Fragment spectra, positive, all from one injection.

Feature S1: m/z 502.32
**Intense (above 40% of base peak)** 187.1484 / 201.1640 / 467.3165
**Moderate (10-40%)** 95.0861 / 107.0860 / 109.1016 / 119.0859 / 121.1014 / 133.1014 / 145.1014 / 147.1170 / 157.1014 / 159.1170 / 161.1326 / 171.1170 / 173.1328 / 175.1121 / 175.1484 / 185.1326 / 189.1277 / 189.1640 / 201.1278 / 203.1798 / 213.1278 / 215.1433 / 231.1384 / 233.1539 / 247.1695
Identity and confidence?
Low-mass fragments fit 173.1328 C13H17+, 119.0859 C9H11+, 95.0861 C7H11+. Eluted at 243 s.

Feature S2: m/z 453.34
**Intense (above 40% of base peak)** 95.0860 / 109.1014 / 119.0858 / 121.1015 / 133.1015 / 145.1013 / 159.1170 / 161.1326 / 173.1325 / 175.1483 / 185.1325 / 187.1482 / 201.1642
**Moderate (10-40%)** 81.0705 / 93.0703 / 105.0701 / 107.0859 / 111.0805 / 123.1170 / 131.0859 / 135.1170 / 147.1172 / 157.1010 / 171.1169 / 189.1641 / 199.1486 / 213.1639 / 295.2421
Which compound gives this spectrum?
Low-mass fragments fit 173.1325 C13H17+, 109.1014 C8H13+, 95.0860 C7H11+. Eluted at 244 s.

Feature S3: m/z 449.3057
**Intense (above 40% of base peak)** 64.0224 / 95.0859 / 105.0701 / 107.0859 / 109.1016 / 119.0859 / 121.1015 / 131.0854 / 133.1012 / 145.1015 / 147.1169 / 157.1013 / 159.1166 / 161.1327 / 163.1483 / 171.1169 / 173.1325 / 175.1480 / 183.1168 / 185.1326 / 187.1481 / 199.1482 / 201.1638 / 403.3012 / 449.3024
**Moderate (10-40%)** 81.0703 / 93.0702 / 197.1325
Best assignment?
Low-mass fragments fit 119.0859 C9H11+, 107.0859 C8H11+, 95.0859 C7H11+. Eluted at 244 s.

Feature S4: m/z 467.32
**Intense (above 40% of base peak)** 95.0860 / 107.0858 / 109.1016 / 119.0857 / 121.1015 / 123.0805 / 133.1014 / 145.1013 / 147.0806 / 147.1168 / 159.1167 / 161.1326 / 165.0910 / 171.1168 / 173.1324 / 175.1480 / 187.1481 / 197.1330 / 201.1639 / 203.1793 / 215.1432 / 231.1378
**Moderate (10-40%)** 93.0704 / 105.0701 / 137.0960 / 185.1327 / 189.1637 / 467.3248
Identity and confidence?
Low-mass fragments fit 119.0857 C9H11+, 107.0858 C8H11+, 95.0860 C7H11+. Eluted at 246 s.

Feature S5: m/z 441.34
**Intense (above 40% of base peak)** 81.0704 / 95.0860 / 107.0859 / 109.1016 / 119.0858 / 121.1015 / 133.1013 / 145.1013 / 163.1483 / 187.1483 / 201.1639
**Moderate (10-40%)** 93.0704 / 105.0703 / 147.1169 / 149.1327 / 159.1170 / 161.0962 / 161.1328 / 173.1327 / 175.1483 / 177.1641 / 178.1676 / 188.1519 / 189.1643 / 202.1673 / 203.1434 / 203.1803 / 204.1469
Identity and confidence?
Low-mass fragments fit 119.0858 C9H11+, 107.0859 C8H11+, 95.0860 C7H11+. Eluted at 248 s.

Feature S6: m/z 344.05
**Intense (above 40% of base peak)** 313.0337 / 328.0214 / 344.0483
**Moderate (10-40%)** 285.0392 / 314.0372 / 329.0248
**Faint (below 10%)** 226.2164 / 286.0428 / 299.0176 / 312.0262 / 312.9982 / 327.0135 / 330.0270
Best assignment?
Tentative composition C17H11O8+. What was isolated is the M+1 isotope of that ion. (p = 0.65). Eluted at 249 s.

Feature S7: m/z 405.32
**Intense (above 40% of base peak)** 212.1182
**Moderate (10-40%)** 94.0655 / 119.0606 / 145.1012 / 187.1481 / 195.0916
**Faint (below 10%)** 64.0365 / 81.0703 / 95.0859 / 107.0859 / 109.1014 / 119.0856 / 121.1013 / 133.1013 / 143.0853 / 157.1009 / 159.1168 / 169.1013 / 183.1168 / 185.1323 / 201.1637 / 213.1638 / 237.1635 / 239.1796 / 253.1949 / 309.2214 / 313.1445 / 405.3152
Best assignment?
Low-mass fragments fit 119.0606 C7H7N2+, 95.0859 C7H11+, 94.0655 C6H8N+. Eluted at 250 s.

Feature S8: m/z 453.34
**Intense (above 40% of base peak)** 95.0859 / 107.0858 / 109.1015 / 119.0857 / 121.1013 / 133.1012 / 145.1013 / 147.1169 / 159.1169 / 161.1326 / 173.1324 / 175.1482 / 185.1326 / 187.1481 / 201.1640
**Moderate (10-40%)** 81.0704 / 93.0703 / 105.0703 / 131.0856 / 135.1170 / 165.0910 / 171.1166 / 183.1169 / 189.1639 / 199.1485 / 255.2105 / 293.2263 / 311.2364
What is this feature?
Low-mass fragments fit 173.1324 C13H17+, 119.0857 C9H11+, 95.0859 C7H11+. Eluted at 250 s.

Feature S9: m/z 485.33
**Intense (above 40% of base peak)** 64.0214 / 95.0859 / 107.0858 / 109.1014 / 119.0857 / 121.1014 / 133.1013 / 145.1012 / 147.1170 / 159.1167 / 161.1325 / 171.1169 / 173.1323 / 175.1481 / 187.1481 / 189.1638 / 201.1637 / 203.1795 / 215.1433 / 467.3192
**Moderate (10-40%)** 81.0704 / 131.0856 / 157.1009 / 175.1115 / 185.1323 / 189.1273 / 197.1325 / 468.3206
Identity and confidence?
Low-mass fragments fit 173.1323 C13H17+, 119.0857 C9H11+, 95.0859 C7H11+. Eluted at 250 s.

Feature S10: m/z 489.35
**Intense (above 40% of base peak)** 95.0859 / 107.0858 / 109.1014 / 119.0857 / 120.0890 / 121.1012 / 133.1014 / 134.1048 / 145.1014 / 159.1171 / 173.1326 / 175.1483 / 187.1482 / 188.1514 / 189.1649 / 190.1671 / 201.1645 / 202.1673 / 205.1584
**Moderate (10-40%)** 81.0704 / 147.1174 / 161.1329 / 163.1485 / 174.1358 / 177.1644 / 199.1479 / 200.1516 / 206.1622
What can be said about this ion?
Low-mass fragments fit 119.0857 C9H11+, 107.0858 C8H11+, 95.0859 C7H11+. Eluted at 252 s.

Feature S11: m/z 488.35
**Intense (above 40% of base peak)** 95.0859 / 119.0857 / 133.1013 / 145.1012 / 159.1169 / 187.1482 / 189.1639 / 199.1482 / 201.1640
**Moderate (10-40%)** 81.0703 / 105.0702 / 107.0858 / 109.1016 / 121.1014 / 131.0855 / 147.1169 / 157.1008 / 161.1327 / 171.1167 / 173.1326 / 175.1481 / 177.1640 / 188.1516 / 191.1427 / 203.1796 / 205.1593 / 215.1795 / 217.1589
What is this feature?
Low-mass fragments fit 173.1326 C13H17+, 119.0857 C9H11+, 95.0859 C7H11+. Eluted at 252 s.

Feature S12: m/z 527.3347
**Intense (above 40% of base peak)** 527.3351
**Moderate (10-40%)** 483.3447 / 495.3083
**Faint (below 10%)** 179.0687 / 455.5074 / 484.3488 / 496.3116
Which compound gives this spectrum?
No confident match or formula. Eluted at 253 s.

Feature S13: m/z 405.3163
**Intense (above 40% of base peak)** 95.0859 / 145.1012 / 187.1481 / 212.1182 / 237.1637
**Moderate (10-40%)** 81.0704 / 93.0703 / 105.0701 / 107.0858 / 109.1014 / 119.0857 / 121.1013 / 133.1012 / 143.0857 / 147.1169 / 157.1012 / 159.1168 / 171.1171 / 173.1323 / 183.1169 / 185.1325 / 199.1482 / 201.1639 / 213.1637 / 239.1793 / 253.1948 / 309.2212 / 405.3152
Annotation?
Low-mass fragments fit 119.0857 C9H11+, 107.0858 C8H11+, 95.0859 C7H11+. Eluted at 253 s.

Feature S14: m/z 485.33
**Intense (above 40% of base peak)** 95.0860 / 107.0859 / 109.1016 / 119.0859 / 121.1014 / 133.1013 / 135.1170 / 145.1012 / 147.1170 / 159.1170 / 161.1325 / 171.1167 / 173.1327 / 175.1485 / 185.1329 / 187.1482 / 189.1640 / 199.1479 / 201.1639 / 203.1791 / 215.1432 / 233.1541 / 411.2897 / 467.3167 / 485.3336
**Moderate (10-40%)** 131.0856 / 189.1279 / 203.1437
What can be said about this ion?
Low-mass fragments fit 119.0859 C9H11+, 107.0859 C8H11+, 95.0860 C7H11+. Eluted at 254 s.

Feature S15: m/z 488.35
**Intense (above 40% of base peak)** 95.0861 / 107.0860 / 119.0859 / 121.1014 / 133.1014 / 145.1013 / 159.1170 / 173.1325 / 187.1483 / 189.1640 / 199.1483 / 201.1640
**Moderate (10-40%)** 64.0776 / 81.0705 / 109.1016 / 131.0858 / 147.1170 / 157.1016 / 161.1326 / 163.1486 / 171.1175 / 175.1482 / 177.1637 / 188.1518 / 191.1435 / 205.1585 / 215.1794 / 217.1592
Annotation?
Low-mass fragments fit 119.0859 C9H11+, 107.0860 C8H11+, 95.0861 C7H11+. Eluted at 256 s.

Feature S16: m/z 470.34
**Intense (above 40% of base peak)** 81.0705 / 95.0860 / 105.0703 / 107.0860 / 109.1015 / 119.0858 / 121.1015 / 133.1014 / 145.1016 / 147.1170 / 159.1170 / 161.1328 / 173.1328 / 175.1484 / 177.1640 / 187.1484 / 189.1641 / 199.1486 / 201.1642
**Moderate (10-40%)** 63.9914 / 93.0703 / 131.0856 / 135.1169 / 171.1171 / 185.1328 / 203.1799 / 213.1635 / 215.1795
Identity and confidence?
Low-mass fragments fit 119.0858 C9H11+, 107.0860 C8H11+, 95.0860 C7H11+. Eluted at 256 s.

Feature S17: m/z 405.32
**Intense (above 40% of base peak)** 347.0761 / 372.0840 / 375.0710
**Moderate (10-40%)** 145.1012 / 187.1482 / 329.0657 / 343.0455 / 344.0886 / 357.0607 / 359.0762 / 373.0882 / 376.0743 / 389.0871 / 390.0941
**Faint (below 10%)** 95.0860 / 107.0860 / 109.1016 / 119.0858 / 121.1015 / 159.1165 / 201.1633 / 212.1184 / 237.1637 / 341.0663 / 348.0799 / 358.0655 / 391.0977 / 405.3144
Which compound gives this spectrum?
Low-mass fragments fit 119.0858 C9H11+, 107.0860 C8H11+, 95.0860 C7H11+. Eluted at 257 s.

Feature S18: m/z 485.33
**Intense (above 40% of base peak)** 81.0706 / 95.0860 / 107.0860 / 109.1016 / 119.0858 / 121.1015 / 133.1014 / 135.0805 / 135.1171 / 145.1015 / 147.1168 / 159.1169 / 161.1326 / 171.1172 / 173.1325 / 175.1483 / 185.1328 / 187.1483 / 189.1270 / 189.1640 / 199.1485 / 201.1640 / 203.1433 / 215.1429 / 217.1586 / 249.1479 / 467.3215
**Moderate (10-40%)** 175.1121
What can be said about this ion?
Low-mass fragments fit 119.0858 C9H11+, 107.0860 C8H11+, 95.0860 C7H11+. Eluted at 257 s.

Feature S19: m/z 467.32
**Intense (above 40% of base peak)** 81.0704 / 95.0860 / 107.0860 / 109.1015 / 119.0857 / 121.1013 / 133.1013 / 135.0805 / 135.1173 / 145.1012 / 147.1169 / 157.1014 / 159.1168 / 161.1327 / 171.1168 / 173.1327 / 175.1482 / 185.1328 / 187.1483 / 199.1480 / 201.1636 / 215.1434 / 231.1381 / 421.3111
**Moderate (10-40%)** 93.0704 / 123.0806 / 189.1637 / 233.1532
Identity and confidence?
Low-mass fragments fit 119.0857 C9H11+, 107.0860 C8H11+, 95.0860 C7H11+. Eluted at 258 s.

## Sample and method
Sample origin: Euphorbiaceae
MS platform: Q-Exactive Plus
Preparation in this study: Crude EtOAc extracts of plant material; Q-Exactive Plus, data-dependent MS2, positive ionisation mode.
Extract: ethyl acetate
Material: plant crude extract
Method: Q-Exactive Plus, ddMS2, positive mode
Setting: New Caledonia
Data set: New Caledonian Euphorbiaceae part1
